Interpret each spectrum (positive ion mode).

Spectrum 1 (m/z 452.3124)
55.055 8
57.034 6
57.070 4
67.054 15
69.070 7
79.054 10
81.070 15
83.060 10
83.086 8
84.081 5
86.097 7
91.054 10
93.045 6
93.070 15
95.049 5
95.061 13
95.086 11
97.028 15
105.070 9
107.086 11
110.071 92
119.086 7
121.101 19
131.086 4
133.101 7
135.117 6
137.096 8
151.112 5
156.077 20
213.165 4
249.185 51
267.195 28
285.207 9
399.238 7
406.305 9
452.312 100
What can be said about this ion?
C24H42N3O5+; most likely C24H41N3O5 as [M+H]+. No structure assigned. It comes off at 309 s.
Candidates for C24H41N3O5 [M+H]+, with the chance of each: 0.12 O=C(O)CCCCCCCCCCCCCCCCC(=O)NC(Cc1cnc[nH]1)C(=O)O (in silico) | 0.04 O=C(CCCCCCCC1OC1CCCCCCCCO)NC(Cc1cnc[nH]1)C(=O)O (in silico) | 0.84 something else
Fragment ions: 55.055 C4H7+ | 57.034 C3H5O+ | 57.070 C4H9+ | 67.054 C5H7+ | 69.070 C5H9+ | 79.054 C6H7+ | 81.070 C6H9+ | 83.060 C4H7N2+ | 83.086 C6H11+ | 84.081 C5H10N+ | 86.097 C5H12N+ | 91.054 C7H7+ | 93.045 C5H5N2+ | 93.070 C7H9+ | 95.049 C6H7O+ | 95.061 C5H7N2+ | 95.086 C7H11+ | 97.028 C5H5O2+ | 105.070 C8H9+ | 107.086 C8H11+ | 110.071 C5H8N3+ | 119.086 C9H11+ | 121.101 C9H13+ | 131.086 C10H11+ | 133.101 C10H13+ | 135.117 C10H15+ | 137.096 C9H13O+ | 151.112 C10H15O+ | 156.077 C6H10N3O2+ | 213.165 C16H21+ | 249.185 C16H25O2+ | 267.195 C16H27O3+ | 285.207 C16H29O4+ | 406.305 C23H40N3O3+ (CH2O2 lost) | 452.312 C24H42N3O5+ precursor

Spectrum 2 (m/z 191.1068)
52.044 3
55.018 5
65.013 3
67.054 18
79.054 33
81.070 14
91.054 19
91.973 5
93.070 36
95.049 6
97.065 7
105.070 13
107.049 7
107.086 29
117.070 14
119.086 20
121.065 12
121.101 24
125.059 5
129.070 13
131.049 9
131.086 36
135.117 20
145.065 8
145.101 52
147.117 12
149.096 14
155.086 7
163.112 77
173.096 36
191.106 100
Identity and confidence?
The ion is C12H15O2+. A better scan would help confirm this. It comes off at 280 s.
Fragment ions: 55.018 C3H3O+ | 67.054 C5H7+ | 79.054 C6H7+ | 81.070 C6H9+ | 91.054 C7H7+ | 93.070 C7H9+ (C5H6O2 lost) | 95.049 C6H7O+ (C6H8O lost) | 97.065 C6H9O+ (C6H6O lost) | 105.070 C8H9+ (C4H6O2 lost) | 107.049 C7H7O+ (C5H8O lost) | 107.086 C8H11+ (C4H4O2 lost) | 117.070 C9H9+ (C3H6O2 lost) | 119.086 C9H11+ (C3H4O2 lost) | 121.065 C8H9O+ (C4H6O lost) | 121.101 C9H13+ (C3H2O2 lost) | 125.059 C7H9O2+ (C5H6 lost) | 129.070 C10H9+ (C2H6O2 lost) | 131.049 C9H7O+ (C3H8O lost) | 131.086 C10H11+ (C2H4O2 lost) | 135.117 C10H15+ (C2O2 lost) | 145.065 C10H9O+ (C2H6O lost) | 145.101 C11H13+ (CH2O2 lost) | 147.117 C11H15+ (CO2 lost) | 149.096 C10H13O+ (C2H2O lost) | 155.086 C12H11+ (2 H2O lost) | 163.112 C11H15O+ (CO lost) | 173.096 C12H13O+ (H2O lost) | 191.106 C12H15O2+ precursor

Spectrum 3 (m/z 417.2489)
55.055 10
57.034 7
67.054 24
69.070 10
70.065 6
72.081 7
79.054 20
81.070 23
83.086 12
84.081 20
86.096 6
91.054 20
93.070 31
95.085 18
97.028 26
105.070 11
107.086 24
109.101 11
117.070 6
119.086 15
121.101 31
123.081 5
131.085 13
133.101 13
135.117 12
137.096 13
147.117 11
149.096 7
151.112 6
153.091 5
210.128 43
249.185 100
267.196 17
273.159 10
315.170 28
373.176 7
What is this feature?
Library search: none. No formula scored well. Fragments with one fitting formula: 86.096 C5H12N+, 84.081 C5H10N+, 83.086 C6H11+, 72.081 C4H10N+, 70.065 C4H8N+, 69.070 C5H9+, 57.034 C3H5O+, 55.055 C4H7+. It comes off at 309 s.

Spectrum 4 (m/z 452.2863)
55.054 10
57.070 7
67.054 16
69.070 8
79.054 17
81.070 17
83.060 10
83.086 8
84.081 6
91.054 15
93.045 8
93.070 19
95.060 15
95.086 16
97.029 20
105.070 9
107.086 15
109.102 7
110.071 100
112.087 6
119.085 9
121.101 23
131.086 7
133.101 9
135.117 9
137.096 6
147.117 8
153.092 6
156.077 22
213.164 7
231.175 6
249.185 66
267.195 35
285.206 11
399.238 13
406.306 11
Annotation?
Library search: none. No formula scored well. Fragments with one fitting formula: 84.081 C5H10N+, 83.086 C6H11+, 69.070 C5H9+, 57.070 C4H9+, 55.054 C4H7+. It comes off at 310 s.

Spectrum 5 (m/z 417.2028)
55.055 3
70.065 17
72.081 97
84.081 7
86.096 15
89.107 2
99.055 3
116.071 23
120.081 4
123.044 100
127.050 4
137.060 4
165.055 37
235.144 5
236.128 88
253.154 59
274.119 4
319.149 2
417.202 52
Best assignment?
C22H29N2O6+; most likely C22H28N2O6 as [M+H]+. No structure assigned. A better scan would help confirm this. It comes off at 230 s.
Candidates for C22H28N2O6 [M+H]+, with the chance of each: 0.18 O=C(CCc1ccc(O)c(O)c1)NCCCCNC(=O)CCc1ccc(O)c(O)c1 (in silico) | 0.04 O=C(CCc1ccc(O)cc1O)NCCCCNC(=O)CCc1ccc(O)cc1O | 0.78 something else
Fragment ions: 70.065 C4H8N+ | 72.081 C4H10N+ | 84.081 C5H10N+ | 86.096 C5H12N+ | 116.071 C5H10NO2+ | 123.044 C7H7O2+ | 127.050 C5H7N2O2+ | 137.060 C8H9O2+ | 165.055 C9H9O3+ | 235.144 C13H19N2O2+ | 236.128 C13H18NO3+ | 253.154 C13H21N2O3+ | 417.202 C22H29N2O6+ precursor

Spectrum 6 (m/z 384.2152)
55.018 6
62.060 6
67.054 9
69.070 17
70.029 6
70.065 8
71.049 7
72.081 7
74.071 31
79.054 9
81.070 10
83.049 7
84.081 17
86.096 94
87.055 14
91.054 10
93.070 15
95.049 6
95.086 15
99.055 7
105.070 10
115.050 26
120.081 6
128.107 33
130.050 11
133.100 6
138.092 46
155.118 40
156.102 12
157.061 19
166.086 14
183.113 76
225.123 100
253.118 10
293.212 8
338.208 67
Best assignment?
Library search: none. Formula candidates: C18H30N3O6+ 0.16. Mass differences fit CH2O2 to 338.208. Fragments with one fitting formula: 87.055 C3H7N2O+, 86.096 C5H12N+, 84.081 C5H10N+, 74.071 C2H8N3+, 72.081 C4H10N+, 70.065 C4H8N+, 70.029 C3H4NO+, 69.070 C5H9+, 62.060 C2H8NO+, 55.018 C3H3O+. It comes off at 307 s.

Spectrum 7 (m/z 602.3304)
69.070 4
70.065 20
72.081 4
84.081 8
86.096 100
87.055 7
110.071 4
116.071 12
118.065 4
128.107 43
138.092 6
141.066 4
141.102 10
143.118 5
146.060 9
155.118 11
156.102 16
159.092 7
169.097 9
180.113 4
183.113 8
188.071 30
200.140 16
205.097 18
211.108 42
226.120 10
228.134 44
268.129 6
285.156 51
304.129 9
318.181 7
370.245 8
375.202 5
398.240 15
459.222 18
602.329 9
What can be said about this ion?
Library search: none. No formula scored well. Fragments with one fitting formula: 116.071 C5H10NO2+, 87.055 C3H7N2O+, 86.096 C5H12N+, 84.081 C5H10N+, 70.065 C4H8N+. It comes off at 275 s.

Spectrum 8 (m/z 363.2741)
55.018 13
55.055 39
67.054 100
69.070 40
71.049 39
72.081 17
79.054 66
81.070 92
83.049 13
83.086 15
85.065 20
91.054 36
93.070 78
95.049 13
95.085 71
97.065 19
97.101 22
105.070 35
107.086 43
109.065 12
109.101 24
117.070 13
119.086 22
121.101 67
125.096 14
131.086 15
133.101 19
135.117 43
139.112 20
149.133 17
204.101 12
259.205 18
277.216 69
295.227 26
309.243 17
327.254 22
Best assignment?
Likely the lipid MG 16:0;O2 (C19H38O6, [M+H]+). It comes off at 325 s.
Fragment ions: 55.018 C3H3O+ | 55.055 C4H7+ | 67.054 C5H7+ | 69.070 C5H9+ | 71.049 C4H7O+ | 79.054 C6H7+ | 81.070 C6H9+ | 83.049 C5H7O+ | 83.086 C6H11+ | 85.065 C5H9O+ | 91.054 C7H7+ | 93.070 C7H9+ | 95.049 C6H7O+ | 95.085 C7H11+ | 97.065 C6H9O+ | 97.101 C7H13+ | 105.070 C8H9+ | 107.086 C8H11+ | 109.065 C7H9O+ | 109.101 C8H13+ | 117.070 C9H9+ | 119.086 C9H11+ | 121.101 C9H13+ | 125.096 C8H13O+ | 131.086 C10H11+ | 133.101 C10H13+ | 135.117 C10H15+ | 139.112 C9H15O+ | 149.133 C11H17+ | 259.205 C18H27O+ | 277.216 C18H29O2+ (CH10O4 lost) | 295.227 C18H31O3+ (CH8O3 lost) | 309.243 C19H33O3+ (3 H2O lost) | 327.254 C19H35O4+ (2 H2O lost)

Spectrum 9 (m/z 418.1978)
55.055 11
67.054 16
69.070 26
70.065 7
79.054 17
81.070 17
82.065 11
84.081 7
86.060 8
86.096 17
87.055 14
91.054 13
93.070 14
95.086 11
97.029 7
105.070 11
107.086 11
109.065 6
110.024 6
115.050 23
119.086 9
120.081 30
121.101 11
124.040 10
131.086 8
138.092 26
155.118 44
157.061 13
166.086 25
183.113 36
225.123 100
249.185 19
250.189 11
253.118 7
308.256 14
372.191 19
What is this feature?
Tentative composition C21H28N3O6+. It comes off at 313 s.
Fragment ions: 55.055 C4H7+ | 67.054 C5H7+ | 69.070 C5H9+ | 70.065 C4H8N+ | 79.054 C6H7+ | 81.070 C6H9+ | 82.065 C5H8N+ | 84.081 C5H10N+ | 86.060 C4H8NO+ | 86.096 C5H12N+ | 87.055 C3H7N2O+ | 91.054 C7H7+ | 93.070 C7H9+ | 95.086 C7H11+ | 97.029 C5H5O2+ | 105.070 C8H9+ | 107.086 C8H11+ | 109.065 C7H9O+ | 110.024 C5H4NO2+ | 115.050 C4H7N2O2+ | 119.086 C9H11+ | 120.081 C8H10N+ | 121.101 C9H13+ | 124.040 C6H6NO2+ | 131.086 C10H11+ | 138.092 C8H12NO+ | 155.118 C8H15N2O+ | 157.061 C6H9N2O3+ | 166.086 C9H12NO2+ | 183.113 C9H15N2O2+ | 225.123 C11H17N2O3+ | 249.185 C16H25O2+ | 253.118 C12H17N2O4+ | 372.191 C20H26N3O4+ (CH2O2 lost)

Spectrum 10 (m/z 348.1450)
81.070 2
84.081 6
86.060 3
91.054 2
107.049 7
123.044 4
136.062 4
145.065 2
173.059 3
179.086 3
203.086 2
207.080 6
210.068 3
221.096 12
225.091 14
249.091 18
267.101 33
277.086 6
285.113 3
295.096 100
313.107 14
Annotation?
C18H22NO6+; most likely C18H18O6 as [M+NH4]+. No structure assigned. A better scan would help confirm this. It comes off at 262 s.
Fragment ions: 107.049 C7H7O+ | 207.080 C15H11O+ | 221.096 C16H13O+ | 225.091 C15H13O2+ | 249.091 C17H13O2+ (CH9NO4 lost) | 267.101 C17H15O3+ (CH7NO3 lost) | 277.086 C18H13O3+ (H9NO3 lost) | 295.096 C18H15O4+ (2 H2O + NH3 lost) | 313.107 C18H17O5+ (H2O + NH3 lost)

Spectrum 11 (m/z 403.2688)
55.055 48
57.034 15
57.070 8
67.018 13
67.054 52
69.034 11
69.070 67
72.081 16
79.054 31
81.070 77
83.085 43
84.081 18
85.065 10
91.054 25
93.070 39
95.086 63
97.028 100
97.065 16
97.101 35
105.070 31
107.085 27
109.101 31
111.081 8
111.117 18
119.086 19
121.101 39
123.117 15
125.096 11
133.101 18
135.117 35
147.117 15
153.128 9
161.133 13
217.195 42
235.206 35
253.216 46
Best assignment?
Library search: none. No formula scored well. Fragments with one fitting formula: 111.117 C8H15+, 97.101 C7H13+, 84.081 C5H10N+, 83.085 C6H11+, 72.081 C4H10N+, 69.070 C5H9+, 57.070 C4H9+, 57.034 C3H5O+, 55.055 C4H7+. It comes off at 315 s.

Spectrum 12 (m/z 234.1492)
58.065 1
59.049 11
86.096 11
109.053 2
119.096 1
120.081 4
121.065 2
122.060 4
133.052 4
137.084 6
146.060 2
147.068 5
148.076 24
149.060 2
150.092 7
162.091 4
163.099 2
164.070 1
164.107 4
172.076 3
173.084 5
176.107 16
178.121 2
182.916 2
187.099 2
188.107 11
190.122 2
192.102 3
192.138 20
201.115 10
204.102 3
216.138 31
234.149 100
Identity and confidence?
The ion is C14H20NO2+. A better scan would help confirm this. It comes off at 318 s.
Fragment ions: 58.065 C3H8N+ | 59.049 C3H7O+ | 86.096 C5H12N+ | 120.081 C8H10N+ | 121.065 C8H9O+ | 122.060 C7H8NO+ | 146.060 C9H8NO+ (C5H12O lost) | 148.076 C9H10NO+ (C5H10O lost) | 149.060 C9H9O2+ (C5H11N lost) | 150.092 C9H12NO+ (C5H8O lost) | 162.091 C10H12NO+ (C4H8O lost) | 164.070 C9H10NO2+ (C5H10 lost) | 164.107 C10H14NO+ (C4H6O lost) | 172.076 C11H10NO+ (C3H10O lost) | 176.107 C11H14NO+ (C3H6O lost) | 178.121 C11H16NO+ (C3H4O lost) | 188.107 C12H14NO+ (C2H6O lost) | 190.122 C12H16NO+ (C2H4O lost) | 192.102 C11H14NO2+ (C3H6 lost) | 192.138 C12H18NO+ (C2H2O lost) | 204.102 C12H14NO2+ (C2H6 lost) | 216.138 C14H18NO+ (H2O lost) | 234.149 C14H20NO2+ precursor

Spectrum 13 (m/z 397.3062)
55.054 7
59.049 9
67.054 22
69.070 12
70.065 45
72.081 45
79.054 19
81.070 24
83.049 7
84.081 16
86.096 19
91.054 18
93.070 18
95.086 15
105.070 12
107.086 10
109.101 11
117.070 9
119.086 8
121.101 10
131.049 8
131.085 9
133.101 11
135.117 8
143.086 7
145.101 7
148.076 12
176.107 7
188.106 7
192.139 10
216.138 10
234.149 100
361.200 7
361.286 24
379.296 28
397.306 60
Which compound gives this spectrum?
C22H41N2O4+; most likely C22H40N2O4 as [M+H]+. No structure assigned. It comes off at 315 s.
Fragment ions: 55.054 C4H7+ | 59.049 C3H7O+ | 67.054 C5H7+ | 69.070 C5H9+ | 70.065 C4H8N+ | 72.081 C4H10N+ | 79.054 C6H7+ | 81.070 C6H9+ | 83.049 C5H7O+ | 84.081 C5H10N+ | 86.096 C5H12N+ | 91.054 C7H7+ | 93.070 C7H9+ | 95.086 C7H11+ | 105.070 C8H9+ | 107.086 C8H11+ | 109.101 C8H13+ | 117.070 C9H9+ | 119.086 C9H11+ | 121.101 C9H13+ | 131.049 C9H7O+ | 131.085 C10H11+ | 133.101 C10H13+ | 135.117 C10H15+ | 143.086 C11H11+ | 145.101 C11H13+ | 148.076 C9H10NO+ | 176.107 C11H14NO+ | 188.106 C12H14NO+ | 192.139 C12H18NO+ | 216.138 C14H18NO+ | 361.286 C22H37N2O2+ (2 H2O lost) | 379.296 C22H39N2O3+ (H2O lost) | 397.306 C22H41N2O4+ precursor

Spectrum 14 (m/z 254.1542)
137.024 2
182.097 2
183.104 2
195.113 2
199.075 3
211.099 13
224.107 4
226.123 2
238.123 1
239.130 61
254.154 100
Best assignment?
C17H20NO+; most likely C17H19NO as [M+H]+. No structure assigned. It comes off at 282 s.
Fragment ions: 224.107 C15H14NO+ (C2H6 lost) | 254.154 C17H20NO+ precursor

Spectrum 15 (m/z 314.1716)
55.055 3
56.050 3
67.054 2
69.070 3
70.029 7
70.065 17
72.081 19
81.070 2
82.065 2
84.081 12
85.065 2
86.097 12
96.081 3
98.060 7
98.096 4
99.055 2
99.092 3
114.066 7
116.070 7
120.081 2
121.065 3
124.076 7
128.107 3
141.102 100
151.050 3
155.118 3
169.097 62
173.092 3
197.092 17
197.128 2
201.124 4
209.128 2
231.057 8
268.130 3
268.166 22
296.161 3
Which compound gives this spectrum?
Tentative composition C14H24N3O5+. It comes off at 224 s.
Fragment ions: 70.029 C3H4NO+ | 70.065 C4H8N+ | 72.081 C4H10N+ | 84.081 C5H10N+ | 86.097 C5H12N+ | 98.060 C5H8NO+ | 98.096 C6H12N+ | 114.066 C4H8N3O+ | 116.070 C5H10NO2+ | 124.076 C7H10NO+ | 141.102 C7H13N2O+ | 169.097 C8H13N2O2+ | 197.092 C9H13N2O3+ | 201.124 C9H17N2O3+ | 268.166 C13H22N3O3+ (CH2O2 lost)

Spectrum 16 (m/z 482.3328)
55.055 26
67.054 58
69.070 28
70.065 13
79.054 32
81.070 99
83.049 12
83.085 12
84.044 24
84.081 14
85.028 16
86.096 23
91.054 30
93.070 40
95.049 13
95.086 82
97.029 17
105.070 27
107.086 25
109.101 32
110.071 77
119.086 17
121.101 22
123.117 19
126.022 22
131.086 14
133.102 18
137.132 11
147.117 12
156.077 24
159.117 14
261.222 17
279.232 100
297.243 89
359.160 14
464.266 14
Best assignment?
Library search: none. Formula candidates: C27H48NO4S+ 0.11. Fragments with one fitting formula: 86.096 C5H12N+, 84.081 C5H10N+, 83.085 C6H11+, 70.065 C4H8N+, 69.070 C5H9+, 55.055 C4H7+. It comes off at 308 s.

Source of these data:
Source: Mus musculus
Acquired on: Q Exactive
Method: Q Exactive
Material: feces
Strain: C57BL/6J
Study: Hyperglycemic Gut Antibiotic Resilience
